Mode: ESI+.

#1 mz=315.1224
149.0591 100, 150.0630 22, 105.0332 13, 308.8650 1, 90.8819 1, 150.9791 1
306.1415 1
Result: Tentatively Diethylene glycol dibenzoate, O=C(OCCOCCOC(=O)c1ccccc1)c1ccccc1 (C18H18O5, [M+H]+). Observed at 115 s.
Assigned peaks: m/z 105.0332 C7H5O+; m/z 149.0591 C9H9O2+
Ranked candidates for C18H18O5 [M+H]+: Diethylene glycol dibenzoate, O=C(OCCOCCOC(=O)c1ccccc1)c1ccccc1 62%; other 38%

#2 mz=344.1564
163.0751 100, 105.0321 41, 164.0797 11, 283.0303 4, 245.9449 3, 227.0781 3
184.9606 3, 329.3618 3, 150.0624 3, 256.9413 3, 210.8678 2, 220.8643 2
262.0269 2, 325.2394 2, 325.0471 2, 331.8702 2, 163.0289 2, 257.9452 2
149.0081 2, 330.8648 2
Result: Tentatively Di(propylene glycol) dibenzoate, CC(COCC(C)OC(=O)c1ccccc1)OC(=O)c1ccccc1 or a related isomer (C20H22O5, [M+H]+). What was isolated is the M+1 isotope of that ion. Observed at 91 s.

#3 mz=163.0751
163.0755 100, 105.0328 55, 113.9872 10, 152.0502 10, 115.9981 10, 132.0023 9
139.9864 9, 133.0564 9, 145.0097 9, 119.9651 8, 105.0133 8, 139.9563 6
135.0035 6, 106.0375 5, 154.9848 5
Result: Likely formula C10H10O2 ([M+H]+, ion C10H11O2+). Observed at 109 s.

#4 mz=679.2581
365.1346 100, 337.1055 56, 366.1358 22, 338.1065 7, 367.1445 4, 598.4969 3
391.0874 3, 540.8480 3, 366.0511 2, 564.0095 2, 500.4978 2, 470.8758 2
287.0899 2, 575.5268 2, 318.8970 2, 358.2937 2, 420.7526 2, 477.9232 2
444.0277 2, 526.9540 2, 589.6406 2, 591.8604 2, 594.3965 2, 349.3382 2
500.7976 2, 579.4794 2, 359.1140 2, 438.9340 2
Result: Ranked ion formulas (unconfirmed): C31H44NaO15+, score 0.14. Observed at 103 s.

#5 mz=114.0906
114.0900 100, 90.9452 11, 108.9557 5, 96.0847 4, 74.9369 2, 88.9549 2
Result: Composition C6H12NO+; not identified further. A better scan would help confirm this. Observed at 61 s.

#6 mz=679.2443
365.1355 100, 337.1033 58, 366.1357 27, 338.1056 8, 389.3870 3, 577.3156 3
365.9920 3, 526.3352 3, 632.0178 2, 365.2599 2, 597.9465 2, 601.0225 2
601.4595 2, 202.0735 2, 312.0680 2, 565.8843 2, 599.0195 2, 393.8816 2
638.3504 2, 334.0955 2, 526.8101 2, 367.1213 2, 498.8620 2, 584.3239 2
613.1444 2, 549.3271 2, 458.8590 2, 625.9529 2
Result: Ion formula probably C35H35N8O5S+. A better scan would help confirm this. Observed at 55 s.
Ranked candidates for C35H34N8O5S [M+H]+: [C-]#[N+]C(=Cc1cc2c(s1)-c1ccc(N(C)CCOC(=O)NCc3ccc(COc4nc(N)nc5nc[nH]c45)cc3)cc1C2(C)C)C(=O)OC 19%; COC(=O)C(C#N)=Cc1cc2c(s1)-c1ccc(N(C)CCOC(=O)NCc3ccc(COc4nc(N)nc5nc[nH]c45)cc3)cc1C2(C)C 10%; other 71%

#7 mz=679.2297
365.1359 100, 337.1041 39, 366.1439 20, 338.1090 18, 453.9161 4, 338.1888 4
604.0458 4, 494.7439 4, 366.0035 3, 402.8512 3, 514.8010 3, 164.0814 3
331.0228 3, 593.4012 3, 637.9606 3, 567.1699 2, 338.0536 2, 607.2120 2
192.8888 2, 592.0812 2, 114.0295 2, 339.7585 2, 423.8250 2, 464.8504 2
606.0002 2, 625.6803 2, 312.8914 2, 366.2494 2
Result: Ranked ion formulas (unconfirmed): C26H39N4O17+, score 0.10. Observed at 66 s.

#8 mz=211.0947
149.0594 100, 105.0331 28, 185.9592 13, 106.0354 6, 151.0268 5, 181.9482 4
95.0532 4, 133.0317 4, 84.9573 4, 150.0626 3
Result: Ion formula probably C9H16NaO4+. A better scan would help confirm this. Observed at 60 s.

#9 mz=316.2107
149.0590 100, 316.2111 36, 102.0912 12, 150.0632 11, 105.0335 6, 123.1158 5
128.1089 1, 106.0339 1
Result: Likely formula C16H29NO5 ([M+H]+, ion C16H30NO5+). A better scan would help confirm this. Observed at 119 s.
Assigned peaks: m/z 102.0912 C5H12NO+; m/z 105.0335 C7H5O+; m/z 123.1158 C9H15+; m/z 149.0590 C9H9O2+; m/z 316.2111 C16H30NO5+ (precursor)
Ranked candidates for C16H29NO5 [M+H]+: COC(=O)CCC(=O)OCCN1C(C)(C)CC(O)CC1(C)C 15%; COC(=O)CCC(=O)OC1CC(C)(C)N(CCO)C(C)(C)C1 (in silico) 4%; other 81%

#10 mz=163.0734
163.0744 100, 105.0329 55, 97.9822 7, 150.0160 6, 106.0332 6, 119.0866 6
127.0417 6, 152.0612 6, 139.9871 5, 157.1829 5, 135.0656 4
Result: No confident match or formula. Observed at 34 s.

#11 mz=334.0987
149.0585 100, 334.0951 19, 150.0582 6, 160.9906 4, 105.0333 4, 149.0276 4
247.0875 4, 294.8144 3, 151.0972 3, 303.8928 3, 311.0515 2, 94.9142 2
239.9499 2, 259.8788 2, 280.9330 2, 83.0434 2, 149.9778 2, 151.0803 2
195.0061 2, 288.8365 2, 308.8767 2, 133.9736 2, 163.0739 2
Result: Likely sumatriptan, CNS(=O)(=O)Cc1ccc2[nH]cc(CCN(C)C)c2c1 or a close isomer (C14H21N3O2S, [M+K]+). This ion alone may not settle the call. Observed at 92 s.
Assigned peaks: m/z 150.0582 C5H12NO2S+; m/z 334.0951 C14H21KN3O2S+ (precursor)

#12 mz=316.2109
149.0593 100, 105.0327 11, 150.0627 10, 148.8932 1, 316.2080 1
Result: Ion formula probably C16H30NO5+. A better scan would help confirm this. Observed at 83 s.
Assigned peaks: m/z 105.0327 C7H5O+; m/z 149.0593 C9H9O2+; m/z 316.2080 C16H30NO5+ (precursor)

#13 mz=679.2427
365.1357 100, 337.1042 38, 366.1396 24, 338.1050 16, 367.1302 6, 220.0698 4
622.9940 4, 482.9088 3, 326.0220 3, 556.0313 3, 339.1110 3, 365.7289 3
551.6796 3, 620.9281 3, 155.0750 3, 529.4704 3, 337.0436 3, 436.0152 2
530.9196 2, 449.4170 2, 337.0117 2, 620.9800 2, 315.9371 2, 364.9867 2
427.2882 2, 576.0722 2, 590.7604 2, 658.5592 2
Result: Ion formula probably C35H35N8O5S+. A better scan would help confirm this. Observed at 111 s.
Ranked candidates for C35H34N8O5S [M+H]+: [C-]#[N+]C(=Cc1cc2c(s1)-c1ccc(N(C)CCOC(=O)NCc3ccc(COc4nc(N)nc5nc[nH]c45)cc3)cc1C2(C)C)C(=O)OC 19%; COC(=O)C(C#N)=Cc1cc2c(s1)-c1ccc(N(C)CCOC(=O)NCc3ccc(COc4nc(N)nc5nc[nH]c45)cc3)cc1C2(C)C 10%; other 71%

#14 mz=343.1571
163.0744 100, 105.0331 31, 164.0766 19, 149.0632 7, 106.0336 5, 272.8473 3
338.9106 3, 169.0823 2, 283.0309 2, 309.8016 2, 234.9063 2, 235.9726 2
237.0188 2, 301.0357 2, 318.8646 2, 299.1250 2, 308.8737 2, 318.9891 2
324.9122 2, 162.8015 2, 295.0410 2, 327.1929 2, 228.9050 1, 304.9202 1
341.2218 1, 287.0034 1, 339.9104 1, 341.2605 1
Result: Ranked ion formulas (unconfirmed): C17H27O5S+, score 0.08. Observed at 76 s.

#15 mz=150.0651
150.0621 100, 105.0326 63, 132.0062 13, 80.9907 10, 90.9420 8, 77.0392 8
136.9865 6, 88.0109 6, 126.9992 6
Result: Ion formula probably C7H8N3O+. A better scan would help confirm this. Observed at 124 s.

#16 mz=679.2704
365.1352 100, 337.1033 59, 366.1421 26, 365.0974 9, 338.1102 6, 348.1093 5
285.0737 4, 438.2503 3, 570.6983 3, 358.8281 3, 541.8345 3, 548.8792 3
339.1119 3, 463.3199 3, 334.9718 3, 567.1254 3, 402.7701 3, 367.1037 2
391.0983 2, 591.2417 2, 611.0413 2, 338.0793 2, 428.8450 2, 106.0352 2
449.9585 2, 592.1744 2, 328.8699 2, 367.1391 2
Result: Ranked ion formulas (unconfirmed): C32H43N2O14+, score 0.11. Observed at 84 s.

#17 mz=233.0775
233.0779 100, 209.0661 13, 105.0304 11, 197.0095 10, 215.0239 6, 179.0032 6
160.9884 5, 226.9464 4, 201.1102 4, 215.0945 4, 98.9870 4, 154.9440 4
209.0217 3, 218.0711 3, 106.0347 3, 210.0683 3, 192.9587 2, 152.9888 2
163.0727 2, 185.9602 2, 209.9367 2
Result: Composition C11H14NaO4+; not identified further. This ion alone may not settle the call. Observed at 92 s.

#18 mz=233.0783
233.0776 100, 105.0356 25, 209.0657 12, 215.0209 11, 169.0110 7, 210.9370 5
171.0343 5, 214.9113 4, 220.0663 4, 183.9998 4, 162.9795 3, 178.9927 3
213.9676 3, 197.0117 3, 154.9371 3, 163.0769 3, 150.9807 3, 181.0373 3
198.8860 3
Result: Ion formula probably C11H14NaO4+. A better scan would help confirm this. Observed at 31 s.

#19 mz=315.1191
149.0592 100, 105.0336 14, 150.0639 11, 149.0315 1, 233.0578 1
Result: Ranked ion formulas (unconfirmed): C13H19N2O7+, score 0.50. Observed at 82 s.

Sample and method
Acquired on: maXis
Run type: blank
Data set: Danone fermentation study
